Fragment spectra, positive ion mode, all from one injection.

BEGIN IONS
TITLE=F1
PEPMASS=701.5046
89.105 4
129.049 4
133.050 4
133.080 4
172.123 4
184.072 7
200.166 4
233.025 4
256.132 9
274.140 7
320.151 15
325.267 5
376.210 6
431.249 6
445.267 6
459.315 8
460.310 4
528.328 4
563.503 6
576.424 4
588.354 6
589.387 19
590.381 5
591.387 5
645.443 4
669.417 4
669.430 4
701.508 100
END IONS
Mass differences fit C4H8 to 645.443. It comes off at 635 s.

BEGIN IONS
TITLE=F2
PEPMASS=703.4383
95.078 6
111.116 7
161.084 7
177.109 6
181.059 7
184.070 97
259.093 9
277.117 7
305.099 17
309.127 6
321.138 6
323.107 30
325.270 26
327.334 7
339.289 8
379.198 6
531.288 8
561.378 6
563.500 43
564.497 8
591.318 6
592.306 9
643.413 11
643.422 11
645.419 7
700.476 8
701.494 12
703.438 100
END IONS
Mass differences fit C2H4O2 to 643.413. Low-mass fragments fit 111.116 C8H15+. It comes off at 596 s.

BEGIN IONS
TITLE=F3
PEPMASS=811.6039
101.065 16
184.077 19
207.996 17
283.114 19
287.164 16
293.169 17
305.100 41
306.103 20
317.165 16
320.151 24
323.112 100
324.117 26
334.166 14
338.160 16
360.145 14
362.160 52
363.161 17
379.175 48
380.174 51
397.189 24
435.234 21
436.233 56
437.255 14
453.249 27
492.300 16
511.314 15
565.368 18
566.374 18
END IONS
Best ion formula, uncertain: C46H85NO8P+. The selected precursor is its M+1 isotope peak. It comes off at 649 s.

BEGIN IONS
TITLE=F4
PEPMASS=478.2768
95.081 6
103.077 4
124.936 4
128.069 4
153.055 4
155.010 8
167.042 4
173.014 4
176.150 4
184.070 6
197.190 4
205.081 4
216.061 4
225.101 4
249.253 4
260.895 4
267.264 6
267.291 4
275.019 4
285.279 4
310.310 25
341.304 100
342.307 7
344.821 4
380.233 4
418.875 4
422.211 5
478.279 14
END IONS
Ranked ion formulas (unconfirmed): C22H44N3O4S2+ (score 0.13, explains 84%). It comes off at 440 s.

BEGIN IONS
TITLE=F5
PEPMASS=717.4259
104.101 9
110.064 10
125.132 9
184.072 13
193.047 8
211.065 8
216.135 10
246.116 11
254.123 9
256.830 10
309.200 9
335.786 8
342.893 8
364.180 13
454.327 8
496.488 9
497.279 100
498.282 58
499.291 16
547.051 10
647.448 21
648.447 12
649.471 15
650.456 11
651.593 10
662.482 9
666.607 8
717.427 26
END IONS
Low-mass fragments fit 125.132 C9H17+. It comes off at 675 s.

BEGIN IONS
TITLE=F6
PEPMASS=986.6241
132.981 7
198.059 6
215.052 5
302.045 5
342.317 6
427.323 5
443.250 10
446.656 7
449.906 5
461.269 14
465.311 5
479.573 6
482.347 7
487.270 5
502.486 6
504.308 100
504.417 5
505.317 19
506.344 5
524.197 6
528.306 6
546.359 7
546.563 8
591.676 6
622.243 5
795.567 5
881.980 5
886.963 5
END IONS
Best ion formula, uncertain: C46H96N2NaO14P2+. The selected precursor is its M+1 isotope peak. Confidence 0.59. It comes off at 442 s.

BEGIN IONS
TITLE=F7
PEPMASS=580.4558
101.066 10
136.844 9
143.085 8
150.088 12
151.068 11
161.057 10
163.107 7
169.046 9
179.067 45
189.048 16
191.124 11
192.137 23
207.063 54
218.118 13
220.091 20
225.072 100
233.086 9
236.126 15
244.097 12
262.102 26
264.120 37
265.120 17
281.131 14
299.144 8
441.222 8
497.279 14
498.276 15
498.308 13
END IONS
Low-mass fragments fit 143.085 C11H11+. It comes off at 621 s.

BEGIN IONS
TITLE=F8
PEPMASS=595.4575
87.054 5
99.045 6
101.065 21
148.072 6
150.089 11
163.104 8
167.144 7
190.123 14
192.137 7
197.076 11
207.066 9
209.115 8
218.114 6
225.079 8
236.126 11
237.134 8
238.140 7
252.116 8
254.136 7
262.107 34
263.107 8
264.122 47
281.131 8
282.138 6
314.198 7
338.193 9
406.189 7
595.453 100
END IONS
Low-mass fragments fit 99.045 C5H7O2+, 87.054 C3H7N2O+. It comes off at 625 s.

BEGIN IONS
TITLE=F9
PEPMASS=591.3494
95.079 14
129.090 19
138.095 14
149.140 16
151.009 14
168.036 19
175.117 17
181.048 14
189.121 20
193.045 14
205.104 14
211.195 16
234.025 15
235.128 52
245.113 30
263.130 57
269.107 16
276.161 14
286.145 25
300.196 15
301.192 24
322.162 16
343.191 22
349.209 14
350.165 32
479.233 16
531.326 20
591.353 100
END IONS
Mass differences fit C2H4O2 to 531.326. Low-mass fragments fit 149.140 C5H17N4O+. It comes off at 540 s.

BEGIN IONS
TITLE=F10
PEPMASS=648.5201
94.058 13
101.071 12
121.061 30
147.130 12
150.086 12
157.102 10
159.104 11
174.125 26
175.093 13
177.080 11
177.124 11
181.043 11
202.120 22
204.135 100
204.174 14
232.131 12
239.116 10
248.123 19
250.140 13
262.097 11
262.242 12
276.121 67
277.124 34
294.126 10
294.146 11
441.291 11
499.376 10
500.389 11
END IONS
Best ion formula, uncertain: C39H70NO6+. Another ion of the same compound would help confirm this. Confidence 0.51. It comes off at 699 s.
Peak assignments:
  m/z 204.174 C14H22N+
  m/z 232.131 C14H18NO2+
  m/z 276.121 C15H18NO4+
  m/z 294.146 C19H20NO2+
  m/z 500.389 C28H54NO6+

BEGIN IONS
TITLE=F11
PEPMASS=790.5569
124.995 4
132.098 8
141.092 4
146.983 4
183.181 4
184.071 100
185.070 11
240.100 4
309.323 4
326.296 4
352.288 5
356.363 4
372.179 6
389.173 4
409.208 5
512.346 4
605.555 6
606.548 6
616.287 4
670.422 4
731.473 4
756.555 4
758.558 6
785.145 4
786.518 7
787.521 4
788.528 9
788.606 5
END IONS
Best ion formula, uncertain: C42H81NO10P+. Class: Glycerophospholipids. Confidence 0.87. It comes off at 600 s.

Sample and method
Study organism: Homo sapiens
Mass spectrometer: maXis
Preparation in this study: Sputum-derived communities cultured in tubes, sectioned by depth, extracted with solvent; LC-MS/MS on a Bruker maXis.
Treatment: tobramycin
Material: sputum culture section
Study: 3D WinCF Tubes
Tags: cystic fibrosis
Repository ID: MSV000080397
